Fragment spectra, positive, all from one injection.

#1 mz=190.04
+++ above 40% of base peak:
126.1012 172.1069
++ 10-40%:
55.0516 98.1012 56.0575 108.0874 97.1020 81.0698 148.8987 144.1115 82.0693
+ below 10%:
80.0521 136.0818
Reads as inorganic or metal-containing ion. This scan alone may not settle the call. RT = 7.3 min

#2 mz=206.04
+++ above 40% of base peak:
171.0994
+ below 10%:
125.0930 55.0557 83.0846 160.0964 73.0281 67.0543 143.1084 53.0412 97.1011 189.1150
Reads as inorganic or metal-containing ion. This scan alone may not settle the call. RT = 7.3 min

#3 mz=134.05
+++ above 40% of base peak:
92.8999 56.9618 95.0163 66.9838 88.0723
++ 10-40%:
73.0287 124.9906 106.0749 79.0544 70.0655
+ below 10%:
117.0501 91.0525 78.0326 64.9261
Reads as inorganic or metal-containing ion. This scan alone may not settle the call. RT = 7.4 min

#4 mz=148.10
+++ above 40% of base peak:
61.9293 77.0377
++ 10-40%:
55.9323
Reads as inorganic or metal-containing ion. This scan alone may not settle the call. RT = 7.4 min

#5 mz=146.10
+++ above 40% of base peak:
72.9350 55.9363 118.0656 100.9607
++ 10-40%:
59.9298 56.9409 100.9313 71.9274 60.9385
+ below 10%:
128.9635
Reads as inorganic or metal-containing ion. RT = 7.4 min

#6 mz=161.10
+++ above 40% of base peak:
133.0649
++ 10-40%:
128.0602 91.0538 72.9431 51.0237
Reads as inorganic or metal-containing ion. This scan alone may not settle the call. RT = 7.4 min

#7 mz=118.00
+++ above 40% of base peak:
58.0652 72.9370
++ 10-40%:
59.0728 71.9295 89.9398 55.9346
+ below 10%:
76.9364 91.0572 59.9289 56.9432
Reads as inorganic or metal-containing ion. RT = 7.4 min

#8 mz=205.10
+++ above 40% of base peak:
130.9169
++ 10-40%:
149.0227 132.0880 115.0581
Reads as inorganic or metal-containing ion. This scan alone may not settle the call. RT = 7.4 min

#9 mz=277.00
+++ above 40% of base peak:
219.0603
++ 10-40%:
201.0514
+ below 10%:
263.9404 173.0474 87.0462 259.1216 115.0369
Reads as inorganic or metal-containing ion. This scan alone may not settle the call. RT = 7.4 min

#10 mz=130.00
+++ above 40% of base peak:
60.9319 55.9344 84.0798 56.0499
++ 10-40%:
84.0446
Reads as inorganic or metal-containing ion. This scan alone may not settle the call. RT = 7.4 min

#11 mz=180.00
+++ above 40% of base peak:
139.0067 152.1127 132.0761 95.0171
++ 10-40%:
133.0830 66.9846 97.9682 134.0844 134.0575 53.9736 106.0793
Reads as inorganic or metal-containing ion. This scan alone may not settle the call. RT = 7.4 min

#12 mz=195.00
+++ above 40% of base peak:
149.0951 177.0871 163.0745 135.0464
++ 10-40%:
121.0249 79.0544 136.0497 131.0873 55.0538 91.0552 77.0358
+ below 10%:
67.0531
Formula: undetermined. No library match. RT = 7.4 min

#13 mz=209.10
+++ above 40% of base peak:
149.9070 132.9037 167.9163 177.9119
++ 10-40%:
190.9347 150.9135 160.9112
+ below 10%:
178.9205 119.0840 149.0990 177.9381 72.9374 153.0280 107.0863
Reads as inorganic or metal-containing ion. RT = 7.4 min

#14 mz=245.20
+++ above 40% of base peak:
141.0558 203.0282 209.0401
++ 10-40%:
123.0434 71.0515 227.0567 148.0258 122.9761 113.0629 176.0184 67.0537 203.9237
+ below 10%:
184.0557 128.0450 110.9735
Reads as inorganic or metal-containing ion. This scan alone may not settle the call. RT = 7.4 min

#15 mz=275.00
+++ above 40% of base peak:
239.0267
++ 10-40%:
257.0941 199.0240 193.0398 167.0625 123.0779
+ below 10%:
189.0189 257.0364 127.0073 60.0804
Formula: undetermined. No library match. RT = 7.4 min

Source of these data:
Organism: Mus musculus
Acquired on: ABI Sciex 5600 TripleTOF
Run details: material: serum; treatment: none (chow diet); genotype: Ahr heterozygous (Ahr+/-); chromatography: Reversed phase; ACQUITY UPLC BEH C18 (100 x 2.1mm,1.7um)
Data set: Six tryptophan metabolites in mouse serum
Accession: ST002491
